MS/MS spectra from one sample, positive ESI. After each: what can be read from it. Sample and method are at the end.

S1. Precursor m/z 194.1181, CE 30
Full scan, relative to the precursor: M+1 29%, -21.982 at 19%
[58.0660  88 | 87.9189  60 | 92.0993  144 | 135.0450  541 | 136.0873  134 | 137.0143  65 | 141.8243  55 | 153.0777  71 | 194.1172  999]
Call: Fragments with one fitting formula: 136.0873 C7H10N3+, 58.0660 C3H8N+. tR 16.8 min.

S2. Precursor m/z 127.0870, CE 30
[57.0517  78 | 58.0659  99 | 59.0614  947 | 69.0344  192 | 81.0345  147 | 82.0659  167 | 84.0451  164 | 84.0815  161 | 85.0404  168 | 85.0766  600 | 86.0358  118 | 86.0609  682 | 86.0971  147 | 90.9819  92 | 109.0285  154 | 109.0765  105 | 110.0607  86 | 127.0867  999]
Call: Fragments with one fitting formula: 109.0765 C6H9N2+, 86.0609 C4H8NO+, 85.0766 C4H9N2+, 85.0404 C3H5N2O+, 84.0815 C5H10N+, 84.0451 C4H6NO+, 82.0659 C5H8N+, 81.0345 C5H5O+, 69.0344 C4H5O+, 59.0614 C2H7N2+, 58.0659 C3H8N+. The spectrum may be mixed. tR 16.8 min.

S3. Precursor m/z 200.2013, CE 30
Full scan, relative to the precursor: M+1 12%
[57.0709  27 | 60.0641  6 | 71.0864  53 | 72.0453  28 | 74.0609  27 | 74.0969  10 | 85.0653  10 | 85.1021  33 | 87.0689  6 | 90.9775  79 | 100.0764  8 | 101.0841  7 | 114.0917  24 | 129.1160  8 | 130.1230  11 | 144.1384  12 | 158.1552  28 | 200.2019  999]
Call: Fragments with one fitting formula: 158.1552 C9H20NO+, 100.0764 C5H10NO+, 85.1021 C6H13+, 74.0969 C4H12N+, 74.0609 C3H8NO+, 72.0453 C3H6NO+, 71.0864 C5H11+, 57.0709 C4H9+. tR 16.8 min.

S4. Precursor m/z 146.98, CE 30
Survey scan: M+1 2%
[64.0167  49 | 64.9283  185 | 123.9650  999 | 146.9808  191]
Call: Reads as inorganic or metal-containing ion. tR 16.8 min.

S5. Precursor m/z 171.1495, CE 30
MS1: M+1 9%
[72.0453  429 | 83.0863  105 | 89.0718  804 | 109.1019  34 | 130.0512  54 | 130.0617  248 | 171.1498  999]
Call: Fragments with one fitting formula: 89.0718 C3H9N2O+, 83.0863 C6H11+, 72.0453 C3H6NO+. tR 16.8 min.

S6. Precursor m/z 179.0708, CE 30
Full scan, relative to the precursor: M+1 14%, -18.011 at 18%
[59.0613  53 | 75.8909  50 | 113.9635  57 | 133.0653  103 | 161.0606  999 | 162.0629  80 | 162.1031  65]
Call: Fragments with one fitting formula: 59.0613 C2H7N2+. tR 16.8 min.

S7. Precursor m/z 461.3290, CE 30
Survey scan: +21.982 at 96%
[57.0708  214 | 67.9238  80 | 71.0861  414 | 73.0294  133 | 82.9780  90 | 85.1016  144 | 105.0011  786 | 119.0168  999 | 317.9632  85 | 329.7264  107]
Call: Fragments with one fitting formula: 85.1016 C6H13+, 73.0294 C3H5O2+, 71.0861 C5H11+, 57.0708 C4H9+. tR 16.9 min.

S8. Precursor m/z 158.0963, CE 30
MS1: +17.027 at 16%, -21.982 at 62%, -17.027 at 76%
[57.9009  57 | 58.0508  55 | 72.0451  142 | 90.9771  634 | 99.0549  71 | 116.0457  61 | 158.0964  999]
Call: No annotation. tR 16.9 min.

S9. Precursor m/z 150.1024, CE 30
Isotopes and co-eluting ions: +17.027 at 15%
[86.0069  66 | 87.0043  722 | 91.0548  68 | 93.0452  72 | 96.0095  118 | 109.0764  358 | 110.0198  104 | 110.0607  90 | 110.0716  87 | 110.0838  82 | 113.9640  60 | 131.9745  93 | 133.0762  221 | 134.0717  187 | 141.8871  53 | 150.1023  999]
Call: Fragments with one fitting formula: 134.0717 C7H8N3+, 133.0762 C8H9N2+, 110.0716 C5H8N3+, 109.0764 C6H9N2+, 93.0452 C5H5N2+, 91.0548 C7H7+. tR 16.9 min.

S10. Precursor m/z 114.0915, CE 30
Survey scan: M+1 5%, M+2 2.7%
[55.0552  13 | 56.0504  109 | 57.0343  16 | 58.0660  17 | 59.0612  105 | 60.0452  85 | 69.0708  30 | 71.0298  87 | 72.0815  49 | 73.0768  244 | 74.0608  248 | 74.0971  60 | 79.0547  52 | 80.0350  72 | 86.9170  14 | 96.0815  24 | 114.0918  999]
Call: Fragments with one fitting formula: 96.0815 C6H10N+, 74.0971 C4H12N+, 74.0608 C3H8NO+, 73.0768 C3H9N2+, 72.0815 C4H10N+, 69.0708 C5H9+, 60.0452 C2H6NO+, 59.0612 C2H7N2+, 58.0660 C3H8N+, 57.0343 C3H5O+, 56.0504 C3H6N+, 55.0552 C4H7+. tR 16.9 min.

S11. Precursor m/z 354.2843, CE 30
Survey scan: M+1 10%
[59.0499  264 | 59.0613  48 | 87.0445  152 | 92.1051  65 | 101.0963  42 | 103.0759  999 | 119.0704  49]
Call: Fragments with one fitting formula: 87.0445 C4H7O2+, 59.0499 C3H7O+. tR 16.9 min.

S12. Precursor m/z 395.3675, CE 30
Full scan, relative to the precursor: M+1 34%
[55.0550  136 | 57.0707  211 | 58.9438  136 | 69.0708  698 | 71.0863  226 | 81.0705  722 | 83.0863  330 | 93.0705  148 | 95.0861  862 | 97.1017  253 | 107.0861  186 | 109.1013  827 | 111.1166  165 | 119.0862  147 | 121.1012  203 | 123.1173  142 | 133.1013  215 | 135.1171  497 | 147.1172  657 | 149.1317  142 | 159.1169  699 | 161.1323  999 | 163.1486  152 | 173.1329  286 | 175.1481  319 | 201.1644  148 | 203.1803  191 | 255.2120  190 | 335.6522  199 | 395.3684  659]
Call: Fragments with one fitting formula: 173.1329 C13H17+, 163.1486 C12H19+, 159.1169 C12H15+, 147.1172 C11H15+, 135.1171 C10H15+, 133.1013 C10H13+, 123.1173 C9H15+, 121.1012 C9H13+, 119.0862 C9H11+, 111.1166 C8H15+, 109.1013 C8H13+, 107.0861 C8H11+, 97.1017 C7H13+, 95.0861 C7H11+, 93.0705 C7H9+, 83.0863 C6H11+, 81.0705 C6H9+, 71.0863 C5H11+, 69.0708 C5H9+, 57.0707 C4H9+, 55.0550 C4H7+. tR 16.9 min.

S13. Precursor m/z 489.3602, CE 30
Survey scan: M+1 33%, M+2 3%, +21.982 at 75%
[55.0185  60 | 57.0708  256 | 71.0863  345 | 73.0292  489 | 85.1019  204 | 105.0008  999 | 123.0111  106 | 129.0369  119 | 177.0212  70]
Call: Fragments with one fitting formula: 85.1019 C6H13+, 73.0292 C3H5O2+, 71.0863 C5H11+, 57.0708 C4H9+, 55.0185 C3H3O+. tR 16.9 min.

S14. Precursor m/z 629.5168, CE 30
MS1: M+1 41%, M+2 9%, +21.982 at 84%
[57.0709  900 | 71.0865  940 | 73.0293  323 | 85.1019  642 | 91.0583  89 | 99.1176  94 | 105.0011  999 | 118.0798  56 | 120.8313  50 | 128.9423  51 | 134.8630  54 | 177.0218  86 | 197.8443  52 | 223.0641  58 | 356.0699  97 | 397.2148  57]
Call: Fragments with one fitting formula: 99.1176 C7H15+, 85.1019 C6H13+, 73.0293 C3H5O2+, 71.0865 C5H11+, 57.0709 C4H9+. tR 16.9 min.

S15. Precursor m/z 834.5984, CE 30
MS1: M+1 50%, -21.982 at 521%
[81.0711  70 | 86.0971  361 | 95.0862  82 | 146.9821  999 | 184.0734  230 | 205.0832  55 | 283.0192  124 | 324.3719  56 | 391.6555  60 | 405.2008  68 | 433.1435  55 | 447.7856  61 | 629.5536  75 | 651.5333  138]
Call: Fragments with one fitting formula: 95.0862 C7H11+, 86.0971 C5H12N+, 81.0711 C6H9+. tR 16.9 min.

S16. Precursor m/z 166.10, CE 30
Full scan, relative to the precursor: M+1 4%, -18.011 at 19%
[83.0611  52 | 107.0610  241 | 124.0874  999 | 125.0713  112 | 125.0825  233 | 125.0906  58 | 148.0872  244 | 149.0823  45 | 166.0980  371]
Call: Fragments with one fitting formula: 107.0610 C6H7N2+, 83.0611 C4H7N2+. tR 17.0 min.

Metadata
Sample origin: Zea mays
MS platform: Thermo Q Exactive Orbitrap
Treatment: control temperature (normal day / normal night)
Method: positive mode
Material: Maize kernel
Time: 16 days after pollination
Run details: chromatography: Reversed phase; ACE Excel 2 C18-PFP (100 x 2.1mm, 2um)
Dataset: 2014 Biotron Experiment Metabolites
Repository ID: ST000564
